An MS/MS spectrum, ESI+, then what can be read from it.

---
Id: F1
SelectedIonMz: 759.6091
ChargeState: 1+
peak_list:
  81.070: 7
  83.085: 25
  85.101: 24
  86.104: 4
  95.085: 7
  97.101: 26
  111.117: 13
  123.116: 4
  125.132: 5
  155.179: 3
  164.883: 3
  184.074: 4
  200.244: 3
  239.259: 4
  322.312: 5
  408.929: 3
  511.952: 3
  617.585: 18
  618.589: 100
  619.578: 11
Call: The ion is C43H85NO7P+. The selected precursor is its M+1 isotope peak. (p = 0.97). Retention 1018 s. Collision energy 30.

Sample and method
Organism or sample type: Caenorhabditis elegans
Mass spectrometer: Thermo Orbitrap ID-X Tribrid
Time: day 1 adult
Medium: NGM plates with OP50, 51 mM NaCl
Material: whole worms (day 1 adults)
Method: positive mode lipidomics, C18
Genotype: osm-8(dr170) mutant
This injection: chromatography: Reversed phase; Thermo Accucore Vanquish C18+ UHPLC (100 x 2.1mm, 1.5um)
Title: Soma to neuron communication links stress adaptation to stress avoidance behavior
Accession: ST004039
